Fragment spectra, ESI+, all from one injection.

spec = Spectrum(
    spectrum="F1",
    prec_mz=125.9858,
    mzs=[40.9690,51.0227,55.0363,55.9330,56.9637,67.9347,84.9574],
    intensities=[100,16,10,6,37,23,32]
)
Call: Reads as inorganic or metal-containing ion. RT = 1.3 min

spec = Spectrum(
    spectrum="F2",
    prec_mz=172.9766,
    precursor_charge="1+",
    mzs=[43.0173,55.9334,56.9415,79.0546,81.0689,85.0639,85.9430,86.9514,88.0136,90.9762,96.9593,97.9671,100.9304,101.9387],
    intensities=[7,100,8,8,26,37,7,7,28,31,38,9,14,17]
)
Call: Reads as inorganic or metal-containing ion. RT = 1.2 min

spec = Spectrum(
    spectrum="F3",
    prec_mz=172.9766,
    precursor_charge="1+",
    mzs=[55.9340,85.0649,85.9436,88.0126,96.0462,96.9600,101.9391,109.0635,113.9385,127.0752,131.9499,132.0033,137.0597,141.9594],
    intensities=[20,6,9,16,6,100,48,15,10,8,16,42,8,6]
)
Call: Reads as inorganic or metal-containing ion. RT = 1.2 min

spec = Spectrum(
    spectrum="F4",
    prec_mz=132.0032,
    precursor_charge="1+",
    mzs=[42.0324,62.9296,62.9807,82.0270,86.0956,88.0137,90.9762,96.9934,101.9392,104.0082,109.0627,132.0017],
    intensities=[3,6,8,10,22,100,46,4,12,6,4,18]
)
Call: Probably not a sample metabolite as such: salt cluster ion, C3H4NO2Na2+. A better scan would help confirm this. RT = 1.2 min

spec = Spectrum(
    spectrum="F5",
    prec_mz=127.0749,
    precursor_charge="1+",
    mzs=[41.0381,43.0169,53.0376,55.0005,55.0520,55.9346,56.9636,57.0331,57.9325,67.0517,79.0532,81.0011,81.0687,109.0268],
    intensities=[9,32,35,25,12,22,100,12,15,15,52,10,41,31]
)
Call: The ion is C7H11O2+. A better scan would help confirm this. RT = 1.2 min

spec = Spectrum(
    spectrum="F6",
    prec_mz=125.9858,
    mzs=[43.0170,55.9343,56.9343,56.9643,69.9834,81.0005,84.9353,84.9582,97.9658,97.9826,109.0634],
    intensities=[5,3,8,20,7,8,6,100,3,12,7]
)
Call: Reads as inorganic or metal-containing ion. RT = 1.2 min

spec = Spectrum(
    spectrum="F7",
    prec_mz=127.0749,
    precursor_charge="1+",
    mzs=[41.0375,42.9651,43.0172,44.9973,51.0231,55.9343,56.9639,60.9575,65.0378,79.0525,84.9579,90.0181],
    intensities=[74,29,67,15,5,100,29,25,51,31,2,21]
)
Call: Ion C7H11O2+, likely [M+H]+ of C7H10O2; structure open. RT = 1.2 min.
Fragment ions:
79.0525: C6H7+ loss of CH4O2
65.0378: C5H5+ loss of C2H6O2
51.0231: C4H3+ loss of C3H8O2
44.9973: CHO2+ loss of C6H10
43.0172: C2H3O+ loss of C5H8O
41.0375: C3H5+ loss of C4H6O2

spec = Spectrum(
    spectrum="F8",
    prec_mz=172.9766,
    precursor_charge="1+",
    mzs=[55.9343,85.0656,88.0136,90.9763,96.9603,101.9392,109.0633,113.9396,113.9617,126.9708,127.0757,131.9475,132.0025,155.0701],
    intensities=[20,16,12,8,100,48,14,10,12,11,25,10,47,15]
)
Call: Reads as inorganic or metal-containing ion. RT = 1.2 min

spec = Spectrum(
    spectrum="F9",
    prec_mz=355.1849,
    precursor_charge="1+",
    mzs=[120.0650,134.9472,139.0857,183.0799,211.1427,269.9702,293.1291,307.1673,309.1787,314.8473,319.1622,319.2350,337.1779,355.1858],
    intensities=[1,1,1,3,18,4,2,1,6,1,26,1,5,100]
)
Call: Ion C17H27N2O6+, likely [M+H]+ of C17H26N2O6; structure open. RT = 1.2 min.
Chance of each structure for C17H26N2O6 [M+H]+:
CC(C)CC1C(=O)N2CCCC2C2(O)OC(C(=O)O)(C(C)C)C(=O)N12 (0.26)
other (0.74)
Fragment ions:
355.1858: precursor
337.1779: C17H25N2O5+ loss of H2O
319.1622: C17H23N2O4+ loss of 2 H2O
309.1787: C16H25N2O4+ loss of CH2O2
307.1673: C16H23N2O4+ loss of CH4O2
211.1427: C11H19N2O2+
183.0799: C13H11O+
139.0857: C7H11N2O+
120.0650: C4H10NO3+

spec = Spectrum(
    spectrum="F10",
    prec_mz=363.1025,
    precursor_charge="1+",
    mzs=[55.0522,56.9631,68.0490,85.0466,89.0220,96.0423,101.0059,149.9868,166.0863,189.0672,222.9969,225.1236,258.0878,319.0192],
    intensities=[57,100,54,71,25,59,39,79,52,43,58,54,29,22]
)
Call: Low-mass fragments fit 89.0220 C3H5O3+, 55.0522 C4H7+. RT = 1.2 min

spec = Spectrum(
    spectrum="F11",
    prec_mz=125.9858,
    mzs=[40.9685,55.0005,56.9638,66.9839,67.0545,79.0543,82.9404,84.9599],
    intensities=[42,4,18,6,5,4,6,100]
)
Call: Reads as inorganic or metal-containing ion. RT = 1.2 min

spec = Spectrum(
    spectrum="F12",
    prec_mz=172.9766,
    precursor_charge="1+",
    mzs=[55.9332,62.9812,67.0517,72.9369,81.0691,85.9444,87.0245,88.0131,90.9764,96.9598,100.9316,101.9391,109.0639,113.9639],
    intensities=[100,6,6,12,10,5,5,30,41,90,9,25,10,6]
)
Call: Reads as inorganic or metal-containing ion. RT = 1.3 min

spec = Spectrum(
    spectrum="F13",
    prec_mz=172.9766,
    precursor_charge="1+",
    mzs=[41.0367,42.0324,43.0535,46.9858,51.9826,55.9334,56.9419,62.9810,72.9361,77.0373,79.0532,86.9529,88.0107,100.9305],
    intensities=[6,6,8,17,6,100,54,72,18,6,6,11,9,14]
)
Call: Reads as inorganic or metal-containing ion. RT = 1.2 min

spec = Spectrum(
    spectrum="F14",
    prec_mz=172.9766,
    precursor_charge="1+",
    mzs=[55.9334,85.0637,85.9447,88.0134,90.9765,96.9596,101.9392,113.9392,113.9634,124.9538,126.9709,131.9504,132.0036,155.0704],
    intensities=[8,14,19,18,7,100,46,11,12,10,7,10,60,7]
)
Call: Reads as inorganic or metal-containing ion. RT = 1.3 min

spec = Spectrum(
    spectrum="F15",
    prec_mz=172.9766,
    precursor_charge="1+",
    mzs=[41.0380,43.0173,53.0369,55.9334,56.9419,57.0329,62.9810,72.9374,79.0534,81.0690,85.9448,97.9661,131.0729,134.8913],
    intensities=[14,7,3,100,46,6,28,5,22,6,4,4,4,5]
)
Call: Probably not a sample metabolite as such: iron adduct ion, FeC4H7NO3+. RT = 1.2 min

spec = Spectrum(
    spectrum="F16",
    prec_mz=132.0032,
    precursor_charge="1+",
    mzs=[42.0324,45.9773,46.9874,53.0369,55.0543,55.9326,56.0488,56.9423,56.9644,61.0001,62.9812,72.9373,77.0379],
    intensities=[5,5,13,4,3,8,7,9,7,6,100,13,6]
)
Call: Reads as inorganic or metal-containing ion. RT = 1.2 min

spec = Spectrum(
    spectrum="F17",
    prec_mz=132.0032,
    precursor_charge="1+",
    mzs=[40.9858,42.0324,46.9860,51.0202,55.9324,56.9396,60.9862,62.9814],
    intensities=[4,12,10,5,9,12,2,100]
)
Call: Reads as inorganic or metal-containing ion. RT = 1.3 min

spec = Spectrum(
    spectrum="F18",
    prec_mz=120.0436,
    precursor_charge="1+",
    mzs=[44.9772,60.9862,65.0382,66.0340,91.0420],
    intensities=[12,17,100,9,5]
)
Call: Ion formula probably C7H6NO+. RT = 1.3 min.
Fragment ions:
66.0340: C4H4N+ loss of C3H2O
65.0382: C5H5+ loss of C2HNO

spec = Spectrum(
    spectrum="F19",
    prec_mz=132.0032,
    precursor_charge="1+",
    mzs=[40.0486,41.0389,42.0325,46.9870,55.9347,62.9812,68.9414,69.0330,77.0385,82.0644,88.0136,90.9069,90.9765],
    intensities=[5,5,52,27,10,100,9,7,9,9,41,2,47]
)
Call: Reads as inorganic or metal-containing ion. RT = 1.3 min

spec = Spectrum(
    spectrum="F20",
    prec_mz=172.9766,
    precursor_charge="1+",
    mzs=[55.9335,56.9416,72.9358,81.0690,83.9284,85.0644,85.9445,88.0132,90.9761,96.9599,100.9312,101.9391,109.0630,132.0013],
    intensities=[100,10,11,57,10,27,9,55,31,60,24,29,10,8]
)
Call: Reads as inorganic or metal-containing ion. RT = 1.2 min

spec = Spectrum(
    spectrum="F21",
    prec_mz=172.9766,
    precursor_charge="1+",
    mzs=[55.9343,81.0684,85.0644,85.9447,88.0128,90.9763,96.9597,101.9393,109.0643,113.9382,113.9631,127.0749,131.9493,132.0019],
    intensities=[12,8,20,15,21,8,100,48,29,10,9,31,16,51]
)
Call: Reads as inorganic or metal-containing ion. RT = 1.2 min

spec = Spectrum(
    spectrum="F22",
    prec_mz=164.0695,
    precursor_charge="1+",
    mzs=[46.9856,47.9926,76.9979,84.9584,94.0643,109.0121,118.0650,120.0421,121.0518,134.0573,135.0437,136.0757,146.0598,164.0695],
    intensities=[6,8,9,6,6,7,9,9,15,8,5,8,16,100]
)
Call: Ion formula probably C9H10NO2+. RT = 1.2 min.
Chance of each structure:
Adrenalone, CNCC(=O)c1ccc(O)c(O)c1 as [M+H-H2O]+ (0.30)
3-hydroxy-5-methyl-5,6-dihydrocyclopenta[b]pyridin-7-one, CC1CC(=O)c2ncc(O)cc21 as [M+H]+ (0.09)
4-oxo-4-(pyridin-3-yl)butanal, O=CCCC(=O)c1cccnc1 as [M+H]+ (0.07)
other (0.54)
Fragment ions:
164.0695: precursor
146.0598: C9H8NO+ loss of H2O
136.0757: C8H10NO+ loss of CO
135.0437: C8H7O2+ loss of CH3N
118.0650: C8H8N+ loss of CH2O2
94.0643: C6H8N+ loss of C3H2O2

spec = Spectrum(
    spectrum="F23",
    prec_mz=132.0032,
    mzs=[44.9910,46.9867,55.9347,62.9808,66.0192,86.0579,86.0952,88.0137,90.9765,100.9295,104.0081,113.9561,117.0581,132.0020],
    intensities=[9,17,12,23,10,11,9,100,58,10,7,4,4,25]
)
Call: Reads as inorganic or metal-containing ion. A better scan would help confirm this. RT = 1.2 min

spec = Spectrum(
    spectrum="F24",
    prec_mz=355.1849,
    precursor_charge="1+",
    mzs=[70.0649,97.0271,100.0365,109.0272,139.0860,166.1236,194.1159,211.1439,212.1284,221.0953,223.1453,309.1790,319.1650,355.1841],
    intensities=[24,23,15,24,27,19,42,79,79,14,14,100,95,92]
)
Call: Ion C17H27N2O6+, likely [M+H]+ of C17H26N2O6; structure open. RT = 1.2 min.
Chance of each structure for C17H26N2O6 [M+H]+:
CC(C)CC1C(=O)N2CCCC2C2(O)OC(C(=O)O)(C(C)C)C(=O)N12 (0.26)
other (0.74)
Fragment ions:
355.1841: precursor
319.1650: C17H23N2O4+ loss of 2 H2O
309.1790: C16H25N2O4+ loss of CH2O2
223.1453: C12H19N2O2+
221.0953: C16H13O+
212.1284: C11H18NO3+
211.1439: C11H19N2O2+
194.1159: C11H16NO2+
166.1236: C10H16NO+
139.0860: C7H11N2O+
109.0272: C6H5O2+
97.0271: C5H5O2+
70.0649: C4H8N+

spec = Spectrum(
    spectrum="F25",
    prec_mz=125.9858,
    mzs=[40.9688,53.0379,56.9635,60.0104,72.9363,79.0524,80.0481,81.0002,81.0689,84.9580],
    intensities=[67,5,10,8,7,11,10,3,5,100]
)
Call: Reads as inorganic or metal-containing ion. RT = 1.2 min

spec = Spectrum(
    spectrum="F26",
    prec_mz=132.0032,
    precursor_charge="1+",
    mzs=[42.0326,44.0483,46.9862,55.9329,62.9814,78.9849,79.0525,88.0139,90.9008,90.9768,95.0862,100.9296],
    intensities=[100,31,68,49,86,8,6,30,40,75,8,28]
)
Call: Reads as inorganic or metal-containing ion. RT = 1.2 min

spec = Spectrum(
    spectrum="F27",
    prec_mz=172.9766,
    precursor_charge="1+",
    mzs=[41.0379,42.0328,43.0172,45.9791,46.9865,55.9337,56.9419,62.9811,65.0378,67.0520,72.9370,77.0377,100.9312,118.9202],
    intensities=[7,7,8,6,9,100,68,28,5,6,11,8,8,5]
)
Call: Reads as inorganic or metal-containing ion. RT = 1.2 min

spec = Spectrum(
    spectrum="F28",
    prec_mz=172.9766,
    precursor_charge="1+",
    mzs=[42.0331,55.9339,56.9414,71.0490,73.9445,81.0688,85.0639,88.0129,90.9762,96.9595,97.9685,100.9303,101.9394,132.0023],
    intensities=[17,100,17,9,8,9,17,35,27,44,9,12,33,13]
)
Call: Reads as inorganic or metal-containing ion. RT = 1.2 min

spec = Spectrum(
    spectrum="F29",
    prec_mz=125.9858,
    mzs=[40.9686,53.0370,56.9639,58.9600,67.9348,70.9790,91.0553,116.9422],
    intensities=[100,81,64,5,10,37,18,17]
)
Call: Reads as inorganic or metal-containing ion. A better scan would help confirm this. RT = 1.2 min

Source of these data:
Organism: Penicillium atrosanguineum
MS platform: 6545 Q-TOF LC/MS
Extract: methanol 1:1
Strain: 34669
Medium: MEA-OX
Genotype: wild type
Time: 11 days
Data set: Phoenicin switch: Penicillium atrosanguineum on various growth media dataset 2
Tags: Penicillium, phoenicin
MassIVE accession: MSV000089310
